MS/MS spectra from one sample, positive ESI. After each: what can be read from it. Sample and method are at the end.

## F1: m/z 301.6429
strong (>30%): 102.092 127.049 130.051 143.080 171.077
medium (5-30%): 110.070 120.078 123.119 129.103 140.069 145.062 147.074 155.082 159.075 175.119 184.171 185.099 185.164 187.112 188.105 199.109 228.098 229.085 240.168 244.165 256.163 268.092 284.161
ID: No confident match or formula. It comes off at 182 s.

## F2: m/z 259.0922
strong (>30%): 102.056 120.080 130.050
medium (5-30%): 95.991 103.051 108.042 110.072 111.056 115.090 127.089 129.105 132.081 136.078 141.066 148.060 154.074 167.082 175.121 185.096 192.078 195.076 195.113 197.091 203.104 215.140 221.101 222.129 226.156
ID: Best ion formula, uncertain: C10H15N2O6+. (p = 0.82). It comes off at 197 s.
Peak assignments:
- m/z 197.091 C9H13N2O3+
- m/z 195.076 C9H11N2O3+
- m/z 167.082 C8H11N2O2+
- m/z 154.074 C7H10N2O2+•
- m/z 148.060 C5H10NO4+
- m/z 141.066 C6H9N2O2+
- m/z 132.081 C9H10N+
- m/z 130.050 C5H8NO3+
- m/z 120.080 C8H10N+
- m/z 111.056 C5H7N2O+
- m/z 103.051 C3H7N2O2+
- m/z 102.056 C4H8NO2+

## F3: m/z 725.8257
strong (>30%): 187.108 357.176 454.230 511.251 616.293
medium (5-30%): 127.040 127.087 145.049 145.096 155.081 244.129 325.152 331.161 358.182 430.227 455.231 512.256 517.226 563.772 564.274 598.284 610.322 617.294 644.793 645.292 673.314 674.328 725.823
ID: Losses from the precursor: C6H10O5 to 563.772. Fragments with one fitting formula: 145.096 C6H13N2O2+, 127.087 C6H11N2O+, 127.040 C6H7O3+. It comes off at 212 s.

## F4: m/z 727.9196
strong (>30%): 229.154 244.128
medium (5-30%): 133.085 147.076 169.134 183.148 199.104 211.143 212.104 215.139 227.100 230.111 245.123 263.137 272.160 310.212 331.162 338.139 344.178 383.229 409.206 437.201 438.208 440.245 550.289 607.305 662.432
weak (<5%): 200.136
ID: Fragments with one fitting formula: 169.134 C9H17N2O+, 147.076 C5H11N2O3+. It comes off at 362 s.

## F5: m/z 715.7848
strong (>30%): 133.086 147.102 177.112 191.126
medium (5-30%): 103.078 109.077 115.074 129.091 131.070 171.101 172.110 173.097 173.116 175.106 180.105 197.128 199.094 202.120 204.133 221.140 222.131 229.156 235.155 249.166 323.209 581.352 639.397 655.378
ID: Fragments with one fitting formula: 147.102 C7H15O3+, 129.091 C7H13O2+. It comes off at 451 s.

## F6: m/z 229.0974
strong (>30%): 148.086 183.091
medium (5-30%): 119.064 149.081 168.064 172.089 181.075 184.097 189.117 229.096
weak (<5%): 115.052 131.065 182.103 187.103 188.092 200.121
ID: Best ion formula, uncertain: C13H13N2O2+. The call may need more than this one scan. (p = 0.83). It comes off at 634 s.
Chance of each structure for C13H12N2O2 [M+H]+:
- CC1=NC(C(=O)O)Cc2c1[nH]c1ccccc21, p=0.43
- not listed, p=0.57
Peak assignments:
- m/z 229.096 C13H13N2O2+ precursor
- m/z 183.091 C12H11N2+
- m/z 181.075 C12H9N2+
- m/z 172.089 C12H12O+•

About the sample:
Source: Staphylococcus aureus
Mass spectrometer: maXis
Study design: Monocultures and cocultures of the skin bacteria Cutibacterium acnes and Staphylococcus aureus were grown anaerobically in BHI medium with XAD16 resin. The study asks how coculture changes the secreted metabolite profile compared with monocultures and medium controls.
Material: culture XAD16 extract
Method: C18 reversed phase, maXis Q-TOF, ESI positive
Extract: methanol-water (4:1)
Setting: anaerobic
Strain: JE2
Medium: BHI with XAD16
Treatment: monoculture
Project: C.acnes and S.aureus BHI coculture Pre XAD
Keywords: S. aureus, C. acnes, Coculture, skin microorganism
